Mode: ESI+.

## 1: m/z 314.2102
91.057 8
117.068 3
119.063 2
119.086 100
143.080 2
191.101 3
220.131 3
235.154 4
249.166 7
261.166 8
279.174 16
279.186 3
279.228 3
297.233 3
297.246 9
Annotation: Neutral losses: H2O + NH3 to 279.174. Formula candidates: C20H28NO2+ (45% of fragment height). The first would be C20H27NO2 as [M+H]+. Assuming C20H28NO2+: main product ions: 279.174 C20H23O+, 261.166 C20H21+, 249.166 C19H21+, 119.086 C9H11+. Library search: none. Elutes at 1.4 min.

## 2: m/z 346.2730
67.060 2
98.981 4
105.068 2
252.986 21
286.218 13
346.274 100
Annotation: Best ion formula, uncertain: C22H36NO2+. Elutes at 1.7 min.

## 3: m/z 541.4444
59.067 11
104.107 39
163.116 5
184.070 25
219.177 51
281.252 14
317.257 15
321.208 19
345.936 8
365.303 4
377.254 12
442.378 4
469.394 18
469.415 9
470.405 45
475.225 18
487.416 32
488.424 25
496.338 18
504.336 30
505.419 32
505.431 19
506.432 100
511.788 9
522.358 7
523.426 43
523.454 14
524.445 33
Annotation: Best ion formula, uncertain: C32H61O6+. Another ion of the same compound would help confirm this. Elutes at 1.9 min.

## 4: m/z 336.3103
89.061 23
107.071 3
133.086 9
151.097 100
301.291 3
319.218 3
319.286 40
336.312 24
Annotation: [M+NH4]+ of C18H38O4; a weak lead is Triethylene Glycol Monododecyl Ether, CCCCCCCCCCCCOCCOCCOCCO or something close to it. Elutes at 1.9 min.
Assigned peaks: m/z 336.312 precursor; m/z 319.286 C18H39O4+ (loss of NH3); m/z 151.097 C6H15O4+ (loss of C12H27N)
Ranked candidates for C18H38O4 [M+NH4]+: Triethylene Glycol Monododecyl Ether, CCCCCCCCCCCCOCCOCCOCCO (70%); 2-[2-[2-(10-methylundecoxy)ethoxy]ethoxy]ethanol, CC(C)CCCCCCCCCOCCOCCOCCO (6%); 2-[2-[2-(3-methylundecoxy)ethoxy]ethoxy]ethanol, CCCCCCCCC(C)CCOCCOCCOCCO (5%); 2-[2-[2-(9-methylundecoxy)ethoxy]ethoxy]ethanol, CCC(C)CCCCCCCCOCCOCCOCCO (4%); 2-[2-[2-(5-methylundecoxy)ethoxy]ethoxy]ethanol, CCCCCCC(C)CCCCOCCOCCOCCO (3%); not listed (12%)

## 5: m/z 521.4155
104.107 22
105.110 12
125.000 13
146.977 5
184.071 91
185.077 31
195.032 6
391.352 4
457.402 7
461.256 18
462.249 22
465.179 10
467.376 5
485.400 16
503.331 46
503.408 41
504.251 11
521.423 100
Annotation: Neutral losses: H2O to 503.408, 2 H2O to 485.400. Fragments with one fitting formula: 104.107 C5H14NO+. Often a marker: 104.107 (choline); isomers are possible. Formula: undetermined. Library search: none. Elutes at 1.7 min.

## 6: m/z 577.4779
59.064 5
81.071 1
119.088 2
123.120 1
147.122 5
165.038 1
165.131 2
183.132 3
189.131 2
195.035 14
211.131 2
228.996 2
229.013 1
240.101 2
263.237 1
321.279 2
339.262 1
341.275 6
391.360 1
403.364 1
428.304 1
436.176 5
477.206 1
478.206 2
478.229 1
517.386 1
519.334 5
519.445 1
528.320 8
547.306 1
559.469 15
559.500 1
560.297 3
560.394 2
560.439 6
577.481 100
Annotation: Best ion formula, uncertain: C36H65O5+. Elutes at 1.9 min.

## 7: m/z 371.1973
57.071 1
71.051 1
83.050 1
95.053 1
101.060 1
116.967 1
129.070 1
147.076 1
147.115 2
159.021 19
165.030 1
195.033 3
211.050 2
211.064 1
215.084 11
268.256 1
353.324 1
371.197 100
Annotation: Likely metal adduct ion. Elutes at 1.3 min.

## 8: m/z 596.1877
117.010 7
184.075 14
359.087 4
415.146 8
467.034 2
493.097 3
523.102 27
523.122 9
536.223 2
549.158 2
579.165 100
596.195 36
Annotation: Neutral losses: NH3 to 579.165. Formula candidates: C27H32F2N3O8S+ (97% of fragment height); C26H34ClF3NO9+ (93% of fragment height). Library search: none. Elutes at 1.4 min.

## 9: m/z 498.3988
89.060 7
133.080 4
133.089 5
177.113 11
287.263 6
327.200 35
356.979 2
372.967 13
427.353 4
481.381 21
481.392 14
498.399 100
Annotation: Ion formula C25H56NO8+; adduct and structure open. A better scan would help confirm this. Elutes at 1.4 min.

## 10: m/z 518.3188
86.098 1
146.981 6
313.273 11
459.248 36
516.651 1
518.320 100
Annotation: Tentatively the lipid LPC 16:0 (C24H50NO7P, [M+Na]+). Elutes at 1.6 min.
Assigned peaks: m/z 518.320 precursor; m/z 459.248 C21H41NaO7P+ (loss of C3H9N); m/z 313.273 C19H37O3+; m/z 146.981 C2H5NaO4P+

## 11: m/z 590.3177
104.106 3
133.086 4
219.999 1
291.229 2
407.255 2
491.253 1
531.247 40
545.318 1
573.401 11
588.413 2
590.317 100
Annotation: Neutral losses: C3H9N to 531.247. Fragments with one fitting formula: 104.106 C5H14NO+. Formula: undetermined. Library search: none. Elutes at 1.4 min.

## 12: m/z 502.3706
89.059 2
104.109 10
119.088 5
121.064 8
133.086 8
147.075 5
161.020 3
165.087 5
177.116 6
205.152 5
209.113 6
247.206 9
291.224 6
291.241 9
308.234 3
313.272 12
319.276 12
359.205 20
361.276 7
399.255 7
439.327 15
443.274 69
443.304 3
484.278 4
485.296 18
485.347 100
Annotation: Best ion formula, uncertain: C27H52NO7+. A better scan would help confirm this. Elutes at 1.6 min.

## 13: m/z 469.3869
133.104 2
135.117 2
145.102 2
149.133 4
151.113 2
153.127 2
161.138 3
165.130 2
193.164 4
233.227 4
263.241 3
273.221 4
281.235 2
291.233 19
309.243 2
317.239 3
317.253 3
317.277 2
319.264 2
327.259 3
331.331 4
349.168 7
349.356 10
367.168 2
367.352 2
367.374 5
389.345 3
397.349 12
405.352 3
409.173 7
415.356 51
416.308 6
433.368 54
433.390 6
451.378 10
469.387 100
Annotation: Neutral losses: H2O to 451.378, 2 H2O to 433.368, 3 H2O to 415.356. Formula candidates: C28H53O5+ (47% of fragment height). The first would be C28H52O5 as [M+H]+. Assuming C28H53O5+: assigned ions: 451.378 C28H51O4+, 433.368 C28H49O3+, 415.356 C28H47O2+, 397.349 C28H45O+, 309.243 C19H33O3+, 233.227 C17H29+, 149.133 C11H17+. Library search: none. Elutes at 1.5 min.

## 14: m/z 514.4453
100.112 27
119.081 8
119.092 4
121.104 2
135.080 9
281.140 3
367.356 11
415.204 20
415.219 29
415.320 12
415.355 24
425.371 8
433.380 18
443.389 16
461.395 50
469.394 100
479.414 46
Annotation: Fragments with one fitting formula: 119.081 C4H11N2O2+, 100.112 C6H14N+. Formula: undetermined. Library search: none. Elutes at 1.6 min.

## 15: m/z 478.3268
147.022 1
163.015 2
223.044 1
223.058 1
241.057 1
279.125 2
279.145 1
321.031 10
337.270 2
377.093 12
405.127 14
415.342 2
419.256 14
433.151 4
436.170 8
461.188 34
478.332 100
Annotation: Ion formula C24H49NO6P+; adduct and structure open. Another ion of the same compound would help confirm this. Elutes at 1.7 min.

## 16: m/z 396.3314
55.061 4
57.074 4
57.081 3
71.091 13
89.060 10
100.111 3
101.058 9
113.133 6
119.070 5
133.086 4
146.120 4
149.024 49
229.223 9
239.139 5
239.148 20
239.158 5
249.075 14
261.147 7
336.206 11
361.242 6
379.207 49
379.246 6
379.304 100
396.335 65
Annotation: Fragments with one fitting formula: 113.133 C8H17+, 89.060 C4H9O2+. Formula: undetermined. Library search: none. Elutes at 1.3 min.

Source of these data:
Organism or sample type: Homo sapiens
Study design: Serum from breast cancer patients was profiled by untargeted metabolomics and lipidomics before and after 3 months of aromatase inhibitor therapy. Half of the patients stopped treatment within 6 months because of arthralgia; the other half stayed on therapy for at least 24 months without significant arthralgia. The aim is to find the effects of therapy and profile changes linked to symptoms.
This injection: clinical group: no significant arthralgia, stayed on therapy; method: positive mode; time: 3 months; material: serum; treatment: aromatase inhibitor therapy
Data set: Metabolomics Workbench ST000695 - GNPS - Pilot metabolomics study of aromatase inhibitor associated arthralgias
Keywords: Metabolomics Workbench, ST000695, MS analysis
